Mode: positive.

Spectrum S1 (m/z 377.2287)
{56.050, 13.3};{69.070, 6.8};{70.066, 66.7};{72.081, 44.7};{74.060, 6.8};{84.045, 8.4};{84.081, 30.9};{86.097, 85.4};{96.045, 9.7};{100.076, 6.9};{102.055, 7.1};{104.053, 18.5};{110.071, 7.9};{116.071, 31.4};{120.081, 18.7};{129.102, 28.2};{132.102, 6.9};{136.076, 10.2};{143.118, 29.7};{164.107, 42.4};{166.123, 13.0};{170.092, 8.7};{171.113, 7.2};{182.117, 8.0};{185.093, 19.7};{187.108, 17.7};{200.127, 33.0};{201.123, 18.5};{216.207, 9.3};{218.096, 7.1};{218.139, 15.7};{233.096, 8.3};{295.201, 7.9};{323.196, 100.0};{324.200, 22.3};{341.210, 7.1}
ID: Ion C17H33N2O7+, likely [M+H]+ of C17H32N2O7; structure open. (p = 0.85). Eluted at 116 s.
Peaks:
m/z 323.196 C17H27N2O4+ (loss of 3 H2O)
m/z 295.201 C16H27N2O3+ (loss of CH6O4)
m/z 218.139 C10H20NO4+
m/z 201.123 C9H17N2O3+
m/z 200.127 C10H18NO3+
m/z 187.108 C8H15N2O3+
m/z 185.093 C8H13N2O3+
m/z 182.117 C10H16NO2+
m/z 171.113 C8H15N2O2+
m/z 166.123 C10H16NO+
m/z 164.107 C10H14NO+
m/z 143.118 C7H15N2O+
m/z 136.076 C8H10NO+
m/z 132.102 C6H14NO2+
m/z 129.102 C6H13N2O+
m/z 120.081 C8H10N+
m/z 116.071 C5H10NO2+
m/z 102.055 C4H8NO2+
m/z 100.076 C5H10NO+
m/z 96.045 C5H6NO+
m/z 86.097 C5H12N+
m/z 84.081 C5H10N+
m/z 84.045 C4H6NO+
m/z 74.060 C3H8NO+
m/z 72.081 C4H10N+
m/z 70.066 C4H8N+
m/z 69.070 C5H9+
m/z 56.050 C3H6N+

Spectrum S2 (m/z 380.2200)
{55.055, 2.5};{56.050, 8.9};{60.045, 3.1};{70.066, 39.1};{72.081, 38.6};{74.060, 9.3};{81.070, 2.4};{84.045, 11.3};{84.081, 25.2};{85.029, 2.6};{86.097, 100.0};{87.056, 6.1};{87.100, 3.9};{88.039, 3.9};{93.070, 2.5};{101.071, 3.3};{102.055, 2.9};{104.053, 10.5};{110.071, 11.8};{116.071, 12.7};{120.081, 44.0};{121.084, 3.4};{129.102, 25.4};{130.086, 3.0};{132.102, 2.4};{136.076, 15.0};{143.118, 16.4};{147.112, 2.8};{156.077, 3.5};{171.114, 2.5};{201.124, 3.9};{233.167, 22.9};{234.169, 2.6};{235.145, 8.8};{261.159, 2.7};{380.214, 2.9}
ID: Tentatively Leu-Phe-Thr, CC(C)CC(N)C(=O)NC(Cc1ccccc1)C(=O)NC(C(=O)O)C(C)O or a related isomer (C19H29N3O5, [M+H]+). (p = 0.52). Eluted at 118 s.
Peaks:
m/z 380.214 C19H30N3O5+ precursor
m/z 235.145 C13H19N2O2+
m/z 143.118 C7H15N2O+
m/z 136.076 C8H10NO+
m/z 129.102 C6H13N2O+
m/z 120.081 C8H10N+
m/z 116.071 C5H10NO2+
m/z 110.071 C5H8N3+
m/z 87.056 C3H7N2O+
m/z 86.097 C5H12N+
m/z 84.081 C5H10N+
m/z 84.045 C4H6NO+
m/z 74.060 C3H8NO+
m/z 72.081 C4H10N+
m/z 70.066 C4H8N+
m/z 56.050 C3H6N+
Candidates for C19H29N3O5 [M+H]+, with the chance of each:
0.11 Ile-Phe-Thr, CCC(C)C(N)C(=O)NC(Cc1ccccc1)C(=O)NC(C(=O)O)C(C)O
0.10 Leu-Phe-Thr, CC(C)CC(N)C(=O)NC(Cc1ccccc1)C(=O)NC(C(=O)O)C(C)O
0.79 something else

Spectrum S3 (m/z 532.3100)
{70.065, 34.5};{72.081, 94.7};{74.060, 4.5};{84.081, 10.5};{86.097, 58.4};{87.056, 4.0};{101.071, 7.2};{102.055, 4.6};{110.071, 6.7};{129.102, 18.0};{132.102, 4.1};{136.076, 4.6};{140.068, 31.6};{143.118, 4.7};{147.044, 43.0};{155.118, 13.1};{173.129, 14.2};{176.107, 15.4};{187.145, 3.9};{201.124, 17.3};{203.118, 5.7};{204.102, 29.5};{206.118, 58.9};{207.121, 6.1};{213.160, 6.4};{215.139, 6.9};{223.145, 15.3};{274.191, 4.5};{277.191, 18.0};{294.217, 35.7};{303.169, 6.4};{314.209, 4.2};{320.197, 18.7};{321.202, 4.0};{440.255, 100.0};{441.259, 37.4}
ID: By mass alone: 101.071 C4H9N2O+, 86.097 C5H12N+, 84.081 C5H10N+, 72.081 C4H10N+, 70.065 C4H8N+. Often a marker: 86.097 (leucine or isoleucine immonium), 70.065 (proline immonium); isomers are possible. No formula scored well. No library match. Eluted at 119 s.

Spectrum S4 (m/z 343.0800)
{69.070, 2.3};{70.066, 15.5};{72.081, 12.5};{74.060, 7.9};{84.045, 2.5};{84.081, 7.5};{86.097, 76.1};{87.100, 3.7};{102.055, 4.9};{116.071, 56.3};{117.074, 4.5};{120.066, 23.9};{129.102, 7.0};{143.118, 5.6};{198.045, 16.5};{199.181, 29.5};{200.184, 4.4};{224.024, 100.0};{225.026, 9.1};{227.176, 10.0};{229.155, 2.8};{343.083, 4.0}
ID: By mass alone: 143.118 C7H15N2O+, 120.066 C4H10NO3+, 116.071 C5H10NO2+, 86.097 C5H12N+, 84.081 C5H10N+, 74.060 C3H8NO+, 72.081 C4H10N+, 70.066 C4H8N+. Often a marker: 86.097 (leucine or isoleucine immonium), 70.066 (proline immonium); isomers are possible. No formula scored well. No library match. Eluted at 124 s.

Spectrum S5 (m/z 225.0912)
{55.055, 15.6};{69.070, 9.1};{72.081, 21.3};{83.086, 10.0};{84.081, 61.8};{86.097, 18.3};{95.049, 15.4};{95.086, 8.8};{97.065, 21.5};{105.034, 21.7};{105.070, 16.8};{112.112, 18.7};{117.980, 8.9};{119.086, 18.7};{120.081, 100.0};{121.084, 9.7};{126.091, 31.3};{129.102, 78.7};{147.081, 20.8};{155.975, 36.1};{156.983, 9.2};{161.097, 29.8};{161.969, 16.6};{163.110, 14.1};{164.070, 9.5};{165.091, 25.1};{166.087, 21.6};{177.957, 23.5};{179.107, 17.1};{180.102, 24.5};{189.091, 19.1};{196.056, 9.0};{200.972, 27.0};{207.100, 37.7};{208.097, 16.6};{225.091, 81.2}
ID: By mass alone: 120.081 C8H10N+, 119.086 C9H11+, 105.070 C8H9+, 86.097 C5H12N+, 84.081 C5H10N+, 83.086 C6H11+, 72.081 C4H10N+, 69.070 C5H9+, 55.055 C4H7+. Often a marker: 120.081 (phenylalanine immonium), 86.097 (leucine or isoleucine immonium), 84.081 (lysine or pipecolate immonium); isomers are possible. No formula scored well. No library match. Eluted at 124 s.

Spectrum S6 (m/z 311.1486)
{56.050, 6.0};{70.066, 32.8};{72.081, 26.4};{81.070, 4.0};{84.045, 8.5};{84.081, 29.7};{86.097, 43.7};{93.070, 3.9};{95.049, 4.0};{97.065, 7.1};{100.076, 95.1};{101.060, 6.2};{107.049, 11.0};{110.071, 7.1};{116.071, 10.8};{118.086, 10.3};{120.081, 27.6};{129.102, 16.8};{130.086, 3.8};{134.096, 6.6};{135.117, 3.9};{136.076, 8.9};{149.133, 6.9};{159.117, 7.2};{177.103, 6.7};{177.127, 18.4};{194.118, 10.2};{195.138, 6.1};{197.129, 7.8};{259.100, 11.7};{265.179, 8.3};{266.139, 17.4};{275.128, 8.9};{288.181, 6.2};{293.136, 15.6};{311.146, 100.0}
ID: By mass alone: 159.117 C12H15+, 149.133 C11H17+, 134.096 C9H12N+, 120.081 C8H10N+, 118.086 C5H12NO2+, 116.071 C5H10NO2+, 86.097 C5H12N+, 84.081 C5H10N+, 84.045 C4H6NO+, 72.081 C4H10N+, 70.066 C4H8N+, 56.050 C3H6N+. Often a marker: 120.081 (phenylalanine immonium), 86.097 (leucine or isoleucine immonium), 84.081 (lysine or pipecolate immonium); isomers are possible. No formula scored well. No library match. Eluted at 128 s.

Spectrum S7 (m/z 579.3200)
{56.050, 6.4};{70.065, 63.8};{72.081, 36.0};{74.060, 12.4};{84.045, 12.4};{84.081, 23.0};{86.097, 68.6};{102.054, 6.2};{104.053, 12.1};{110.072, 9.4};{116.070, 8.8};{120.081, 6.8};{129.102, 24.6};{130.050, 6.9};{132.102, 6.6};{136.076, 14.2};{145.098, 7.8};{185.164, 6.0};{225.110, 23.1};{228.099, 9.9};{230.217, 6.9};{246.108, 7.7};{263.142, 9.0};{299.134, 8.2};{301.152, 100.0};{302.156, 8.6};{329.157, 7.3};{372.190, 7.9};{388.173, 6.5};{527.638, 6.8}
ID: By mass alone: 130.050 C5H8NO3+, 120.081 C8H10N+, 116.070 C5H10NO2+, 102.054 C4H8NO2+, 86.097 C5H12N+, 84.081 C5H10N+, 84.045 C4H6NO+, 74.060 C3H8NO+, 72.081 C4H10N+, 70.065 C4H8N+, 56.050 C3H6N+. Often a marker: 86.097 (leucine or isoleucine immonium), 84.081 (lysine or pipecolate immonium), 70.065 (proline immonium); isomers are possible. No formula scored well. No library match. Eluted at 129 s.

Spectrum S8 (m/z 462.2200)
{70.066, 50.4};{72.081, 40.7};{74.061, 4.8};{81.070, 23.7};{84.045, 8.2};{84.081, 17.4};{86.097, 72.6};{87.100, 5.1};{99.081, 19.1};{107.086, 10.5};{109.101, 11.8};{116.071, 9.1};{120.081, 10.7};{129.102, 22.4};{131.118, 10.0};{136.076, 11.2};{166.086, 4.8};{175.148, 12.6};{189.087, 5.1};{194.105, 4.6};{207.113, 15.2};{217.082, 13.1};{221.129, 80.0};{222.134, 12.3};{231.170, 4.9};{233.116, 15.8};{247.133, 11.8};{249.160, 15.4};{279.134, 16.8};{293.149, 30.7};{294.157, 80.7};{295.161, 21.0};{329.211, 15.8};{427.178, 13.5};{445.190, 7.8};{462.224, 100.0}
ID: By mass alone: 120.081 C8H10N+, 116.071 C5H10NO2+, 109.101 C8H13+, 107.086 C8H11+, 86.097 C5H12N+, 84.081 C5H10N+, 84.045 C4H6NO+, 81.070 C6H9+, 74.061 C3H8NO+, 72.081 C4H10N+, 70.066 C4H8N+. Often a marker: 86.097 (leucine or isoleucine immonium), 84.081 (lysine or pipecolate immonium), 70.066 (proline immonium); isomers are possible. No formula scored well. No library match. Eluted at 131 s.

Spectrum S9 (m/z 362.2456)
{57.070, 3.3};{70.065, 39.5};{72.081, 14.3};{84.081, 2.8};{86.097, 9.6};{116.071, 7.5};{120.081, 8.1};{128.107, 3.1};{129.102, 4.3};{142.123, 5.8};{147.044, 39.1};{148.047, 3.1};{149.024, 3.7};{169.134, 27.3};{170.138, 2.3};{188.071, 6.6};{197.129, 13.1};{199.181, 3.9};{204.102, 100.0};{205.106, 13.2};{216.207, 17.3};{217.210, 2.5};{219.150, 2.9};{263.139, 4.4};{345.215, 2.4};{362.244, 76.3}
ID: By mass alone: 120.081 C8H10N+, 116.071 C5H10NO2+, 86.097 C5H12N+, 72.081 C4H10N+, 70.065 C4H8N+. Often a marker: 70.065 (proline immonium); isomers are possible. Formula candidates: C20H32N3O3+ 0.13. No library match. Eluted at 133 s.

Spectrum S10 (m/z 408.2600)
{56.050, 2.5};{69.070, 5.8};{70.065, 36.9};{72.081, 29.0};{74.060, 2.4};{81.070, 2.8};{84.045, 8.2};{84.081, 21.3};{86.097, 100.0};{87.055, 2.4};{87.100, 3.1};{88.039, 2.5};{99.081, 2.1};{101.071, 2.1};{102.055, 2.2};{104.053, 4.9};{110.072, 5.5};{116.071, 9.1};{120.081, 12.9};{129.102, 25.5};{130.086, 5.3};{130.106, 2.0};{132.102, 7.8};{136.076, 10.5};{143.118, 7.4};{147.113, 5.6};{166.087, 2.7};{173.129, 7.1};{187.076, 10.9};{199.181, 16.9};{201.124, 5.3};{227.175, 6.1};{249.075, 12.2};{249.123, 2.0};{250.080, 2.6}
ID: By mass alone: 132.102 C6H14NO2+, 120.081 C8H10N+, 116.071 C5H10NO2+, 86.097 C5H12N+, 84.081 C5H10N+, 84.045 C4H6NO+, 72.081 C4H10N+, 70.065 C4H8N+, 69.070 C5H9+. Often a marker: 86.097 (leucine or isoleucine immonium), 84.081 (lysine or pipecolate immonium), 70.065 (proline immonium); isomers are possible. No formula scored well. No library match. Eluted at 134 s.

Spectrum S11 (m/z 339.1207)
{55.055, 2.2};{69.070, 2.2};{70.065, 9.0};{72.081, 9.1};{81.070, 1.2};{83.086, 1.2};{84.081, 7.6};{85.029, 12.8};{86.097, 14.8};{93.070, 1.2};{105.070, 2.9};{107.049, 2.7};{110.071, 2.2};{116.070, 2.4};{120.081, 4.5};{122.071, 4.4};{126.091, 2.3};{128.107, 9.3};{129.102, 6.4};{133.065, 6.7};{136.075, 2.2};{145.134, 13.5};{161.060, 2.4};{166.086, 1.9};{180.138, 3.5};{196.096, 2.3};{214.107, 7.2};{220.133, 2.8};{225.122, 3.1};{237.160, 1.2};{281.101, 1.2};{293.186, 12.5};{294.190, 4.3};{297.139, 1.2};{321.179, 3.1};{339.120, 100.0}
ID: By mass alone: 120.081 C8H10N+, 116.070 C5H10NO2+, 110.071 C5H8N3+, 105.070 C8H9+, 93.070 C7H9+, 86.097 C5H12N+, 85.029 C4H5O2+, 84.081 C5H10N+, 83.086 C6H11+, 81.070 C6H9+, 72.081 C4H10N+, 70.065 C4H8N+, 69.070 C5H9+, 55.055 C4H7+. Often a marker: 120.081 (phenylalanine immonium), 86.097 (leucine or isoleucine immonium), 84.081 (lysine or pipecolate immonium); isomers are possible. No formula scored well. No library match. Eluted at 135 s.

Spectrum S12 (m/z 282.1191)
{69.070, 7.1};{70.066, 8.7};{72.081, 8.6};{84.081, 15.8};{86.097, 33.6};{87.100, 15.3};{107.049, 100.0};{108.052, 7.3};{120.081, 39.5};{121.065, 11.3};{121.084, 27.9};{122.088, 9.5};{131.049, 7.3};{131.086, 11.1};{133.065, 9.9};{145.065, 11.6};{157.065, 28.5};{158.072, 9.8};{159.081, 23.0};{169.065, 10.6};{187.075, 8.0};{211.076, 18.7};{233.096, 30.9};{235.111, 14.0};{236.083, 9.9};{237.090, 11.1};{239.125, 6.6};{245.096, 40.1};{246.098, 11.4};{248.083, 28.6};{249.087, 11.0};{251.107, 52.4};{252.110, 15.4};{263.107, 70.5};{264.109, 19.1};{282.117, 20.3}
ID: By mass alone: 86.097 C5H12N+, 84.081 C5H10N+, 72.081 C4H10N+, 70.066 C4H8N+, 69.070 C5H9+. Often a marker: 86.097 (leucine or isoleucine immonium), 84.081 (lysine or pipecolate immonium); isomers are possible. No formula scored well. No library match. Eluted at 135 s.

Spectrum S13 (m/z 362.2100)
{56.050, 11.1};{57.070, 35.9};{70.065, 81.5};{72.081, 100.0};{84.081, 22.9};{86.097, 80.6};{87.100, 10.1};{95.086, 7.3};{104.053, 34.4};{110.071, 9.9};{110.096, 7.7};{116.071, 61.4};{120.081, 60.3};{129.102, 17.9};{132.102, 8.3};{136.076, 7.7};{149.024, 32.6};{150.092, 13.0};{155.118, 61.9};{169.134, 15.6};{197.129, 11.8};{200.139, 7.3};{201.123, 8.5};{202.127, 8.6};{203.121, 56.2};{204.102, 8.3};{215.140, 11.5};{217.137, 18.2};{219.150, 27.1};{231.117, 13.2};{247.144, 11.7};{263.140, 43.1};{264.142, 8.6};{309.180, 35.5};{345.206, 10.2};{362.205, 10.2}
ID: Ion C19H28N3O4+, likely [M+H]+ of C19H27N3O4; structure open. (p = 0.76). Eluted at 136 s.
Peaks:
m/z 362.205 C19H28N3O4+ precursor
m/z 345.206 C19H27N3O3+•
m/z 309.180 C16H25N2O4+ (loss of C3H3N)
m/z 263.140 C14H19N2O3+ (loss of C5H9NO)
m/z 247.144 C14H19N2O2+
m/z 231.117 C18H15+
m/z 219.150 C13H19N2O+
m/z 215.140 C10H19N2O3+
m/z 204.102 C12H14NO2+
m/z 201.123 C9H17N2O3+
m/z 200.139 C9H18N3O2+
m/z 197.129 C10H17N2O2+
m/z 169.134 C9H17N2O+
m/z 155.118 C8H15N2O+
m/z 150.092 C9H12NO+
m/z 149.024 C8H5O3+
m/z 136.076 C8H10NO+
m/z 132.102 C6H14NO2+
m/z 129.102 C6H13N2O+
m/z 120.081 C8H10N+
m/z 116.071 C5H10NO2+
m/z 110.096 C7H12N+
m/z 110.071 C5H8N3+
m/z 95.086 C7H11+
m/z 86.097 C5H12N+
m/z 84.081 C5H10N+
m/z 72.081 C4H10N+
m/z 70.065 C4H8N+
m/z 57.070 C4H9+
m/z 56.050 C3H6N+
Candidates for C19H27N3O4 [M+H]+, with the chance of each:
0.09 Pro-Phe-Val, CC(C)C(NC(=O)C(Cc1ccccc1)NC(=O)C1CCCN1)C(=O)O
0.03 Phe-Pro-Val, CC(C)C(NC(=O)C1CCCN1C(=O)C(N)Cc1ccccc1)C(=O)O
0.88 something else

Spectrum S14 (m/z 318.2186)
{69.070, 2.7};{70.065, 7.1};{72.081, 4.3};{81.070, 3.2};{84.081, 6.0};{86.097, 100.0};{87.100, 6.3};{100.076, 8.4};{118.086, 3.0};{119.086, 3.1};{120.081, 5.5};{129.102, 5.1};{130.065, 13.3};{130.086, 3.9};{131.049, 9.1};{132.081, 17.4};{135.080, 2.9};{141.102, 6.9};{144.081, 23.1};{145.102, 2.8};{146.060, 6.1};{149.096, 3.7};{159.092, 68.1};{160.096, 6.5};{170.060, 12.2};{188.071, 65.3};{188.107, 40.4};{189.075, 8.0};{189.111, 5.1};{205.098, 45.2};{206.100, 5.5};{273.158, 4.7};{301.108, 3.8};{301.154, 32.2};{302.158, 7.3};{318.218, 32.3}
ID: By mass alone: 159.092 C10H11N2+, 144.081 C10H10N+, 132.081 C9H10N+, 130.065 C9H8N+, 120.081 C8H10N+, 86.097 C5H12N+, 84.081 C5H10N+, 70.065 C4H8N+. Often a marker: 159.092 (tryptophan immonium), 86.097 (leucine or isoleucine immonium); isomers are possible. Formula candidates: C18H28N3O2+ 0.11. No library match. Eluted at 141 s.

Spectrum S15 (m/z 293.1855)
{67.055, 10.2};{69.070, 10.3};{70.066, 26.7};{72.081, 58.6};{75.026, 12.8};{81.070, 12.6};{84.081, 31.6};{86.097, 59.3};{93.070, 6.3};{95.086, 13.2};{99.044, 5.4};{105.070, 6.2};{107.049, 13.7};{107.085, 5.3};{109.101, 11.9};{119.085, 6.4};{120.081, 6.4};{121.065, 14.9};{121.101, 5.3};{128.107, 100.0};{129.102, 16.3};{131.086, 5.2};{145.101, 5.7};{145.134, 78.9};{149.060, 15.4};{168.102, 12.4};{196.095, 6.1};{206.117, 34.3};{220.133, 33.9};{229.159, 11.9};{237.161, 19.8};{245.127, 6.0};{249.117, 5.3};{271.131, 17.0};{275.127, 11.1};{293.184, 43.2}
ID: Ion C16H25N2O3+, likely [M+H]+ of C16H24N2O3; structure open. (p = 0.89). Eluted at 145 s.
Peaks:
m/z 293.184 C16H25N2O3+ precursor
m/z 245.127 C14H17N2O2+ (loss of C2H8O)
m/z 237.161 C13H21N2O2+ (loss of C3H4O)
m/z 220.133 C13H18NO2+ (loss of C3H7NO)
m/z 206.117 C12H16NO2+ (loss of C4H9NO)
m/z 168.102 C9H14NO2+
m/z 149.060 C9H9O2+
m/z 145.134 C7H17N2O+
m/z 145.101 C11H13+
m/z 131.086 C10H11+
m/z 129.102 C6H13N2O+
m/z 128.107 C7H14NO+
m/z 121.101 C9H13+
m/z 121.065 C8H9O+
m/z 120.081 C8H10N+
m/z 119.085 C9H11+
m/z 109.101 C8H13+
m/z 107.085 C8H11+
m/z 107.049 C7H7O+
m/z 105.070 C8H9+
m/z 99.044 C5H7O2+
m/z 95.086 C7H11+
m/z 93.070 C7H9+
m/z 86.097 C5H12N+
m/z 84.081 C5H10N+
m/z 81.070 C6H9+
m/z 72.081 C4H10N+
m/z 70.066 C4H8N+
m/z 69.070 C5H9+
m/z 67.055 C5H7+

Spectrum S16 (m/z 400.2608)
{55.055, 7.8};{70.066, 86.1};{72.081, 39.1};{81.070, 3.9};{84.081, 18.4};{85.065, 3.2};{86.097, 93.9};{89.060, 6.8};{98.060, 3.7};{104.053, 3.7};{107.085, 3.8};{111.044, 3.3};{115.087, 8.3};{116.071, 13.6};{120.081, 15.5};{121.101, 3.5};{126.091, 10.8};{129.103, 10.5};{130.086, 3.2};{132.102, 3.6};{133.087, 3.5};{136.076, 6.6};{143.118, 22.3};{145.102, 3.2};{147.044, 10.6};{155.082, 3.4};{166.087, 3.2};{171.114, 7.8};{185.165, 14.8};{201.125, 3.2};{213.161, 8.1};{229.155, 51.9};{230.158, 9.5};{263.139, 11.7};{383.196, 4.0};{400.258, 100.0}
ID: By mass alone: 120.081 C8H10N+, 116.071 C5H10NO2+, 115.087 C5H11N2O+, 89.060 C4H9O2+, 86.097 C5H12N+, 84.081 C5H10N+, 72.081 C4H10N+, 70.066 C4H8N+, 55.055 C4H7+. Often a marker: 120.081 (phenylalanine immonium), 86.097 (leucine or isoleucine immonium), 84.081 (lysine or pipecolate immonium); isomers are possible. Formula candidates: C23H34N3O3+ 0.10. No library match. Eluted at 146 s.

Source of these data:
Source: Rattus norvegicus
Instrument: Q Exactive
Study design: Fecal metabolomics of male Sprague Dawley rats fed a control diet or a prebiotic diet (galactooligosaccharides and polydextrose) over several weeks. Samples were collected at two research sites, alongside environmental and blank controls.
Material: feces
Study: ONR RatStudy
Tags: Sleep Deprivation
